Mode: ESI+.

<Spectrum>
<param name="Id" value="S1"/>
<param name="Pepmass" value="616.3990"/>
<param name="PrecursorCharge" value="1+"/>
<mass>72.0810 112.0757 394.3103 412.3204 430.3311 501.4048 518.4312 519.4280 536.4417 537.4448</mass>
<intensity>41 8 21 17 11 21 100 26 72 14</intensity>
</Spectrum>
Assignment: Likely formula C31H57N3O7S ([M+H]+, ion C31H58N3O7S+). (p = 0.86). It comes off at 3.7 min.
Peak assignments: m/z 72.0810 C4H10N+; m/z 112.0757 C6H10NO+; m/z 394.3103 C19H44N3O3S+; m/z 430.3311 C27H44NO3+; m/z 518.4312 C31H56N3O3+; m/z 536.4417 C31H58N3O4+
Possible structures for C31H57N3O7S [M+H]+ (probability): CC(CCC(=O)NCCCCNCCCN)C1CCC2C3C(O)CC4CC(OS(=O)(=O)O)CCC4(C)C3CC(O)C12C (in silico), p=0.07; CC(CCC(=O)NCCCNCCCCN)C1CCC2C3C(O)CC4CC(OS(=O)(=O)O)CCC4(C)C3CC(O)C12C (in silico), p=0.07; something else, p=0.86

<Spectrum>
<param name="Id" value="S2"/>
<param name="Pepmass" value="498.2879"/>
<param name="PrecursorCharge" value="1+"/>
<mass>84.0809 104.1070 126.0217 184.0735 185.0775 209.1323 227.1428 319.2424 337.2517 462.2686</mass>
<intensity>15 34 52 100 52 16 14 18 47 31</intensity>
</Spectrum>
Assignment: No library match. No confident formula. Neutral losses: 2 H2O to 462.2686. Low-mass fragments fit 104.1070 C5H14NO+, 84.0809 C5H10N+. It comes off at 3.7 min.

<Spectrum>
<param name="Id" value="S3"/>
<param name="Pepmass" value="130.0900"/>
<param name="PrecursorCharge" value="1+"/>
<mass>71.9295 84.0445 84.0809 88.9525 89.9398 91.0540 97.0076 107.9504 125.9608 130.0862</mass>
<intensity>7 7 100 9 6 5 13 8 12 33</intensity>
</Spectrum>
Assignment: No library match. No confident formula. It comes off at 3.6 min.

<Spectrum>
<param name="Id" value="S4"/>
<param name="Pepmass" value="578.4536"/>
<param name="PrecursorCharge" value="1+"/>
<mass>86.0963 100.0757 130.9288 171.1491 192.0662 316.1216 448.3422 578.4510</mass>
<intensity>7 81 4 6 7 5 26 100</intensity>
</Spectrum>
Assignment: [M+H]+ of C33H59N3O5; a weak lead is CC(=O)NCCCCNCCCNC(=O)CCC(C)C1CCC2C3C(O)C(O)C4CC(O)CCC4(C)C3CCC12C or something close to it. (p = 0.50). It comes off at 3.7 min.
Peak assignments: m/z 86.0963 C5H12N+; m/z 100.0757 C5H10NO+; m/z 171.1491 C9H19N2O+; m/z 192.0662 C10H10NO3+; m/z 448.3422 C27H46NO4+; m/z 578.4510 precursor
Possible structures for C33H59N3O5 [M+H]+ (probability): CC(=O)NCCCCNCCCNC(=O)CCC(C)C1CCC2C3C(O)C(O)C4CC(O)CCC4(C)C3CCC12C, p=0.31; CC(=O)NCCCNCCCCNC(=O)CCC(C)C1CCC2C3C(O)CC4CC(O)CCC4(C)C3CC(O)C12C (in silico), p=0.04; CC(=O)NCCCNCCCCNC(=O)CCC(C)C1CCC2C3C(O)C(O)C4CC(O)CCC4(C)C3CCC12C (in silico), p=0.03; something else, p=0.62

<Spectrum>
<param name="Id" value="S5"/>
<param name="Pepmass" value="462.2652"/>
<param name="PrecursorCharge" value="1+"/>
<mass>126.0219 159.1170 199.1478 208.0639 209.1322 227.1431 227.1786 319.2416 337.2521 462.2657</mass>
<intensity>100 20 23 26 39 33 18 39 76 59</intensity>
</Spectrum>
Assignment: Best ion formula, uncertain: C26H40NO4S+. (p = 0.64). It comes off at 3.6 min.
Peak assignments: m/z 126.0219 C2H8NO3S+; m/z 159.1170 C12H15+; m/z 199.1478 C15H19+; m/z 208.0639 C7H14NO4S+; m/z 209.1322 C16H17+; m/z 227.1431 C16H19O+; m/z 227.1786 C17H23+; m/z 319.2416 C24H31+; m/z 337.2521 C24H33O+; m/z 462.2657 precursor

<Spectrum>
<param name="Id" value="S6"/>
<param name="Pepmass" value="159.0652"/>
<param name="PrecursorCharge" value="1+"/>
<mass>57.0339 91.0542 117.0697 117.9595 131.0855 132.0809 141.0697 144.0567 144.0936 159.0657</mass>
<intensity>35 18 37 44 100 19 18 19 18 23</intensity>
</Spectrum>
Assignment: Best ion formula, uncertain: C7H11O4+. A better scan would help confirm this. It comes off at 3.7 min.

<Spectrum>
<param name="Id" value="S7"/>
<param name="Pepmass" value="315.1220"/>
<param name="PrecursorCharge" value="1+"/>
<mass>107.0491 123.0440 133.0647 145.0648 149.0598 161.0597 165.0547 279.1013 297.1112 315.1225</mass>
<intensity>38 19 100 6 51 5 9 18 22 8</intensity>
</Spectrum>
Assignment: [M+H]+ of C18H18O5; a weak lead is 6-Hydroxyenterolactone, O=C1OCC(Cc2cccc(O)c2)C1Cc1cc(O)ccc1O or something close to it. (p = 0.52). It comes off at 3.6 min.
Peak assignments: m/z 107.0491 C7H7O+; m/z 123.0440 C7H7O2+; m/z 133.0647 C9H9O+; m/z 145.0648 C10H9O+; m/z 149.0598 C9H9O2+; m/z 161.0597 C10H9O2+; m/z 165.0547 C9H9O3+; m/z 279.1013 C18H15O3+; m/z 297.1112 C18H17O4+; m/z 315.1225 precursor
Possible structures for C18H18O5 [M+H]+ (probability): 5-Hydroxyenterolactone, O=C1OCC(Cc2cccc(O)c2)C1Cc1cc(O)cc(O)c1, p=0.26; 4'-Hydroxyenterolactone, O=C1OCC(Cc2ccc(O)c(O)c2)C1Cc1cccc(O)c1, p=0.10; 4-Hydroxyenterolactone, O=C1OCC(Cc2cccc(O)c2)C1Cc1ccc(O)c(O)c1, p=0.08; 6'-Hydroxyenterolactone, O=C1OCC(Cc2cc(O)ccc2O)C1Cc1cccc(O)c1, p=0.04; 6-Hydroxyenterolactone, O=C1OCC(Cc2cccc(O)c2)C1Cc1cc(O)ccc1O, p=0.04; something else, p=0.48

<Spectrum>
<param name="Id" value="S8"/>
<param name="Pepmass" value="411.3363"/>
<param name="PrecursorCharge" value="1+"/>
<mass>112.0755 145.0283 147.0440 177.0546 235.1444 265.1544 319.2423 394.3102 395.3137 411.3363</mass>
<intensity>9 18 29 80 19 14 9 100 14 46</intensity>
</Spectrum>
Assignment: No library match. No confident formula. Neutral losses: NH3 to 394.3102. Low-mass fragments fit 112.0755 C6H10NO+. It comes off at 3.7 min.

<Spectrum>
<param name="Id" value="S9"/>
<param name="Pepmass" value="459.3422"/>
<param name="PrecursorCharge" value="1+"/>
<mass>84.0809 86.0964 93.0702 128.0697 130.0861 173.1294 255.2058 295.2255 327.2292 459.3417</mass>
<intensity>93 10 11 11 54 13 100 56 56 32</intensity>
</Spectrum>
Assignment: Likely formula C24H46N2O6 ([M+H]+, ion C24H47N2O6+). (p = 0.72). It comes off at 3.7 min.
Peak assignments: m/z 84.0809 C5H10N+; m/z 86.0964 C5H12N+; m/z 93.0702 C7H9+; m/z 128.0697 C6H10NO2+; m/z 130.0861 C6H12NO2+; m/z 173.1294 C8H17N2O2+; m/z 255.2058 C14H27N2O2+; m/z 295.2255 C18H31O3+; m/z 459.3417 precursor

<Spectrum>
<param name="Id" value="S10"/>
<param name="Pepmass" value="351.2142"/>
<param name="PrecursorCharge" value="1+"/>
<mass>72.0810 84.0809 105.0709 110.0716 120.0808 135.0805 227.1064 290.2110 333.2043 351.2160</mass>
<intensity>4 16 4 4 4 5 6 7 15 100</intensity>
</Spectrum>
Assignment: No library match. Tentative formulas, best first: C16H27N6O3+ 0.09. Neutral losses: H2O to 333.2043. Low-mass fragments fit 135.0805 C9H11O+, 120.0808 C8H10N+, 110.0716 C5H8N3+, 84.0809 C5H10N+, 72.0810 C4H10N+. It comes off at 3.7 min.

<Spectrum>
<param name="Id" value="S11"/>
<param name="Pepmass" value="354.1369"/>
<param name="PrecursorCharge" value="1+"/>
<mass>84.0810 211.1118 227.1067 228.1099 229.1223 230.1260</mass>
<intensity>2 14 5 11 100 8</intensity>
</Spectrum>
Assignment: Best ion formula, uncertain: C17H24NO5S+. (p = 0.57). It comes off at 3.6 min.
Peak assignments: m/z 211.1118 C15H15O+; m/z 227.1067 C15H15O2+; m/z 229.1223 C15H17O2+

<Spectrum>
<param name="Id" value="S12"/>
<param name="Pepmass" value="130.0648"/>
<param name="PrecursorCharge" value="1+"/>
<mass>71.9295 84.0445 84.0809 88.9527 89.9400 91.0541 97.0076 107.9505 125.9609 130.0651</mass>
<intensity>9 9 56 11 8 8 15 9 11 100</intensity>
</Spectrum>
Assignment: Best ion formula, uncertain: C9H8N+. A better scan would help confirm this. It comes off at 3.7 min.

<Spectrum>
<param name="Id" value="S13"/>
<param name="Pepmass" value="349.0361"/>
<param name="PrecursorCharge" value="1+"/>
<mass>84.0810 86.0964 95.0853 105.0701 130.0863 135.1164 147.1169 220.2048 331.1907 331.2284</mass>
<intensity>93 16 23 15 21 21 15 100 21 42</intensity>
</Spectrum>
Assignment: Ion formula C12H14KN4O4S+; adduct and structure open. Another ion of the same compound would help confirm this. (p = 0.97). It comes off at 3.7 min.
Peak assignments: m/z 84.0810 C5H10N+; m/z 95.0853 C7H11+; m/z 105.0701 C8H9+; m/z 130.0863 C6H12NO2+

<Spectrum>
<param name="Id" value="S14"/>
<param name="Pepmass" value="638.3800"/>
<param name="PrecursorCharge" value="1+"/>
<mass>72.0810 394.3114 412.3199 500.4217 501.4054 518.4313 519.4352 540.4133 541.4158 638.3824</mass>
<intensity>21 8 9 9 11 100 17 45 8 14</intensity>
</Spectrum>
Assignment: Best ion formula, uncertain: C31H57N3NaO7S+. Another ion of the same compound would help confirm this. It comes off at 3.7 min.

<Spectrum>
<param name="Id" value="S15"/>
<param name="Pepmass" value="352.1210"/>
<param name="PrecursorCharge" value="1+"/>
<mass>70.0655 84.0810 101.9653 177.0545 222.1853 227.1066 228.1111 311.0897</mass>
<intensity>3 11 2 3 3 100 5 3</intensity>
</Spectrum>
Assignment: Best ion formula, uncertain: C17H22NO5S+. (p = 0.59). It comes off at 3.6 min.
Peak assignments: m/z 84.0810 C5H10N+; m/z 227.1066 C15H15O2+
Possible structures for C17H21NO5S [M+H]+ (probability): COc1cc(C(C)C)c2cc(C(=O)NCCS(=O)(=O)O)ccc2c1 (in silico), p=0.13; something else, p=0.87

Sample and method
Organism: Mus musculus
Mass spectrometer: Q Exactive
Preparation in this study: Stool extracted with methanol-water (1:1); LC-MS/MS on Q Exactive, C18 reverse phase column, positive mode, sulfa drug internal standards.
Treatment: BBS (control)
Material: stool
Method: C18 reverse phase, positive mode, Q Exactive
Latitude and longitude as deposited: 42.06 N, 87.67 W
Sleep: sleep deprivation
Extract: methanol-water (1:1)
Time: post stress
Strain: C57BL/6N
Dataset: ONR Primary - Stool
